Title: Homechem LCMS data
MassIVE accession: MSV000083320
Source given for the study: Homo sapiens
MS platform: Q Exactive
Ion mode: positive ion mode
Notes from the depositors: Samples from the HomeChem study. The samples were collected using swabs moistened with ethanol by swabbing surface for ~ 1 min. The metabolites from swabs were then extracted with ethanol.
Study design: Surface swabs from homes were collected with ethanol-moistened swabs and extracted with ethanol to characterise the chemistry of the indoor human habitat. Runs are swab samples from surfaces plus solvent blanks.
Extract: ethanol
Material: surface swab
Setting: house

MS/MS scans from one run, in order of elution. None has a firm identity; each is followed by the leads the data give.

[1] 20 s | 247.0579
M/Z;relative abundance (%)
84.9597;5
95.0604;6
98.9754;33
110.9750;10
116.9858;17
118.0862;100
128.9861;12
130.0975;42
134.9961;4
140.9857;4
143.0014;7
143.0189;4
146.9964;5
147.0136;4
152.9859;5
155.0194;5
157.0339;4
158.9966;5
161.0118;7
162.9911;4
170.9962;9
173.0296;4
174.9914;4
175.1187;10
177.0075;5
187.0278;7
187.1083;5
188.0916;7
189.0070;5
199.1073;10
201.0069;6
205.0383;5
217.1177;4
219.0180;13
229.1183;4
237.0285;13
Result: Best ion formula, uncertain: C11H12NaO5+. This ion alone may not settle the call. Some main peaks are unassigned, so the spectrum may be mixed.

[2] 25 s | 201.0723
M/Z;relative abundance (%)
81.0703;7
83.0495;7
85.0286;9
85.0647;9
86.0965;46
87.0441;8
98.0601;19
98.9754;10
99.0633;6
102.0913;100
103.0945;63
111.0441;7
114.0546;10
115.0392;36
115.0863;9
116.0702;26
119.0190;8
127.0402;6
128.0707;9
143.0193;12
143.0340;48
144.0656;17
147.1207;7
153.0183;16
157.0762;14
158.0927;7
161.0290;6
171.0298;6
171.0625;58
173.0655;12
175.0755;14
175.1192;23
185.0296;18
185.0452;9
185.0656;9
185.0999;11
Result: Losses from the precursor: CH2O to 171.0625, H3PO4 to 103.0945. Small ions: 87.0441 C4H7O2+, 85.0647 C5H9O+. No confident formula. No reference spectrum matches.

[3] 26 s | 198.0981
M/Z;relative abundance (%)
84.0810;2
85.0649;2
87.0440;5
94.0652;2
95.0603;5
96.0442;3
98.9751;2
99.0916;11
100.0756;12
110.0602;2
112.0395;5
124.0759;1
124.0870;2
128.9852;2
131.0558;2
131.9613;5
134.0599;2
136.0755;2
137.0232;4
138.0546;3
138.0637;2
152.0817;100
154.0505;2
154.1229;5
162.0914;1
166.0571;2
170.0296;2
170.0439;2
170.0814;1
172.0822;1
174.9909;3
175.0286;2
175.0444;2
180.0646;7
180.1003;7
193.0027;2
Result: Ranked ion formulas (unconfirmed): C7H12N5O2+ 0.54. The first would be C7H11N5O2 as [M+H]+. Under C7H12N5O2+: peaks explained: 112.0395 C5H6NO2+, 100.0756 C5H10NO+, 99.0916 C5H11N2+, 95.0603 C5H7N2+, 87.0440 C4H7O2+. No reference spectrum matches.

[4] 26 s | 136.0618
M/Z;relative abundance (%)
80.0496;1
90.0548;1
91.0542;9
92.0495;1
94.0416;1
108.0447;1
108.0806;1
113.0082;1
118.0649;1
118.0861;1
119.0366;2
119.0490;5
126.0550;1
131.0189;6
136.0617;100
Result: Composition C5H6N5+; not identified further.

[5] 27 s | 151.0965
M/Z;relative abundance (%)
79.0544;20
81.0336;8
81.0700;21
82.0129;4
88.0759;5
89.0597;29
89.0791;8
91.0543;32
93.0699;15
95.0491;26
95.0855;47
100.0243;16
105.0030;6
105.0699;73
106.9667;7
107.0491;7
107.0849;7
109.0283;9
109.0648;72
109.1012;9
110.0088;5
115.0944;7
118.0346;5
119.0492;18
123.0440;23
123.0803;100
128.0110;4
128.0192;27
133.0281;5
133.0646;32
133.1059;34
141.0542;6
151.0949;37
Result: Best ion formula, uncertain: C6H15O4+. Some main peaks are unassigned, so the spectrum may be mixed.

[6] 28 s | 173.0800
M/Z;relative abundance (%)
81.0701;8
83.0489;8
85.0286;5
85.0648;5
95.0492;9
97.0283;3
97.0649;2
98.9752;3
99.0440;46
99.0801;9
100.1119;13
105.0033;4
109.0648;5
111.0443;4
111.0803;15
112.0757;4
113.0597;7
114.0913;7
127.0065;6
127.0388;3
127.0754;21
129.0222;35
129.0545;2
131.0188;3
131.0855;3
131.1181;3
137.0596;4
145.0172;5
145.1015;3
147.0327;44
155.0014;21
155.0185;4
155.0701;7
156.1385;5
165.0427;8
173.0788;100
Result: Losses from the precursor: H2O to 155.0701, CH2O2 to 127.0754, C2H4O2 to 113.0597, C2H2O3 to 99.0801. Small ions: 155.0701 C8H11O3+, 129.0545 C6H9O3+, 127.0754 C7H11O2+, 127.0388 C6H7O3+, 113.0597 C6H9O2+, 112.0757 C6H10NO+, 111.0803 C7H11O+, 111.0443 C6H7O2+, 109.0648 C7H9O+, 99.0801 C6H11O+, 99.0440 C5H7O2+, 97.0283 C5H5O2+, 95.0492 C6H7O+, 85.0648 C5H9O+, 85.0286 C4H5O2+, 83.0489 C5H7O+, 81.0701 C6H9+. No confident formula. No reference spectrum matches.

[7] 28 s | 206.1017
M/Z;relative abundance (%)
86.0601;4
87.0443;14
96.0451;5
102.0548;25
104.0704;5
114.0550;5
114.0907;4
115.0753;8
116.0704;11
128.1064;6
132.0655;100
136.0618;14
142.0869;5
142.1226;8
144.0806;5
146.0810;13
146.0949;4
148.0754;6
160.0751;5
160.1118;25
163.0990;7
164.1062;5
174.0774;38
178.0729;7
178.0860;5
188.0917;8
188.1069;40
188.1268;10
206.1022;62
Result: C8H16NO5+; most likely C8H15NO5 as [M+H]+. No structure assigned. Class: Carboxylic acids and derivatives. Confidence 0.84.
Fragment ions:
  m/z 206.1022 C8H16NO5+ precursor
  m/z 188.0917 C8H14NO4+ (H2O lost)
  m/z 146.0810 C6H12NO3+ (C2H4O2 lost)
  m/z 142.0869 C7H12NO2+ (CH2O2 + H2O lost)
  m/z 132.0655 C5H10NO3+ (C3H6O2 lost)
  m/z 128.1064 C7H14NO+ (CH2O4 lost)
  m/z 116.0704 C5H10NO2+ (C3H6O3 lost)
  m/z 115.0753 C6H11O2+ (C2H5NO3 lost)
  m/z 114.0907 C6H12NO+ (C2H4O4 lost)
  m/z 114.0550 C5H8NO2+ (C3H8O3 lost)
  m/z 104.0704 C4H10NO2+
  m/z 102.0548 C4H8NO2+
  m/z 96.0451 C5H6NO+
  m/z 87.0443 C4H7O2+
  m/z 86.0601 C4H8NO+

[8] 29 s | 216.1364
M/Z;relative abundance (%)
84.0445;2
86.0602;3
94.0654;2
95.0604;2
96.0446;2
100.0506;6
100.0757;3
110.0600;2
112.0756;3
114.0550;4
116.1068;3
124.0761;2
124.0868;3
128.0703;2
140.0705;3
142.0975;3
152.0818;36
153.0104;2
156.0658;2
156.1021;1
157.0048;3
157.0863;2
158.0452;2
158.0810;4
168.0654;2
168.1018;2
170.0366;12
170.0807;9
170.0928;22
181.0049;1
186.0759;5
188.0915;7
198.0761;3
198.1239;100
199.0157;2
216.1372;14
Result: No confident formula. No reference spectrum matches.

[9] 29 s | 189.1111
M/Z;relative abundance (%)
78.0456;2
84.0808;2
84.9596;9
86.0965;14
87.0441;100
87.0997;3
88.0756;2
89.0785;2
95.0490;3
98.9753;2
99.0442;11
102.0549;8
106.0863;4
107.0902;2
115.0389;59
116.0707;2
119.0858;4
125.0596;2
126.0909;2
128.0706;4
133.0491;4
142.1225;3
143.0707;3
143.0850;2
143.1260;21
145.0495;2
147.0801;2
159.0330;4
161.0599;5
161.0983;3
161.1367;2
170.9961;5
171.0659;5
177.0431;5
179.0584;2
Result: Small ions: 115.0389 C5H7O3+, 99.0442 C5H7O2+, 87.0441 C4H7O2+, 86.0965 C5H12N+. No confident formula. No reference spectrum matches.

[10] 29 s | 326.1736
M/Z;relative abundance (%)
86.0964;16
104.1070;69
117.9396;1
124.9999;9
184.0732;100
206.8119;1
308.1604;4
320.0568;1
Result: C13H29NO6P+; most likely C13H28NO6P as [M+H]+. No structure assigned. Confidence 0.76.
Fragment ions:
  m/z 184.0732 C5H15NO4P+
  m/z 124.9999 C2H6O4P+
  m/z 104.1070 C5H14NO+
  m/z 86.0964 C5H12N+

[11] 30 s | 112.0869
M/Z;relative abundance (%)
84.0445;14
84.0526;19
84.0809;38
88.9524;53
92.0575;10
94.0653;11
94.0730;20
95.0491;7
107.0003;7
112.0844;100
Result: Small ions: 84.0809 C5H10N+. Possible markers: 84.0809 (lysine or pipecolate immonium). No confident formula. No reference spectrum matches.

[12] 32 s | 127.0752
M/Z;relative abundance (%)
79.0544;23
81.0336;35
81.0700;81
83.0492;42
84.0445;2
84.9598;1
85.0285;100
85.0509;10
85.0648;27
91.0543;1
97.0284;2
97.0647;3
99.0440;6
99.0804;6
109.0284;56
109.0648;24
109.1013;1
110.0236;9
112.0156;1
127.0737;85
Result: Losses from the precursor: C2H2O to 85.0648, C3H6 to 85.0285, CH2O2 to 81.0700, C2H6O to 81.0336. Small ions: 109.0648 C7H9O+, 99.0804 C6H11O+, 99.0440 C5H7O2+, 85.0648 C5H9O+, 85.0285 C4H5O2+, 83.0492 C5H7O+, 81.0700 C6H9+, 81.0336 C5H5O+, 79.0544 C6H7+. No confident formula. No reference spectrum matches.

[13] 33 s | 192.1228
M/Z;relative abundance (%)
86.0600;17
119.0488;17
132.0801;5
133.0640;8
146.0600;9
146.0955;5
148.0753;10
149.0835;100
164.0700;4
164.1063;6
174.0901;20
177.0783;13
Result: Composition C8H18NO4+; not identified further. A better scan would help confirm this.

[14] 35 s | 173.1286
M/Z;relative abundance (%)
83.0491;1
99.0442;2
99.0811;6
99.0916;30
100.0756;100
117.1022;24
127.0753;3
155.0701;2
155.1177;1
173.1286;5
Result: Tentatively N-[2-(propanoylamino)ethyl]propanamide, CCC(=O)NCCNC(=O)CC (C8H16N2O2, [M+H]+). Class: Carboxylic acids and derivatives. Confidence 0.53.
Possible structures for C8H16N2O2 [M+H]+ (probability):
  N-[2-(propanoylamino)ethyl]propanamide, CCC(=O)NCCNC(=O)CC 0.53
  something else 0.47
Fragment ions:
  m/z 173.1286 C8H17N2O2+ precursor
  m/z 117.1022 C5H13N2O+ (C3H4O lost)
  m/z 100.0756 C5H10NO+ (C3H7NO lost)
  m/z 99.0916 C5H11N2+ (C3H6O2 lost)
  m/z 99.0811 C6H11O+ (C2H6N2O lost)

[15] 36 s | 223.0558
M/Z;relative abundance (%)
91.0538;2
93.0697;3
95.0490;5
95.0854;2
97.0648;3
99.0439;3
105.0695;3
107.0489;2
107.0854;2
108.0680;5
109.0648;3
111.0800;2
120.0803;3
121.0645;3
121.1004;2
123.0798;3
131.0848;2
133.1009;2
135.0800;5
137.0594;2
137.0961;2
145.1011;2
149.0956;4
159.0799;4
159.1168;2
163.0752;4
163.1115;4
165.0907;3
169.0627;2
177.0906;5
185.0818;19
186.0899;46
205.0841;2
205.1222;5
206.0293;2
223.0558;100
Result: Small ions: 121.0645 C8H9O+, 109.0648 C7H9O+, 99.0439 C5H7O2+, 97.0648 C6H9O+, 95.0490 C6H7O+, 93.0697 C7H9+. No confident formula. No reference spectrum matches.

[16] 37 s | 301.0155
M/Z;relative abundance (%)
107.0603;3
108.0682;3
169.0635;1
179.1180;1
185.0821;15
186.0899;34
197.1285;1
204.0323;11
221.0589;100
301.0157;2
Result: Losses from the precursor: SO3 to 221.0589. Ranked ion formulas (unconfirmed): C10H10ClN4O3S+ 0.39. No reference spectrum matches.
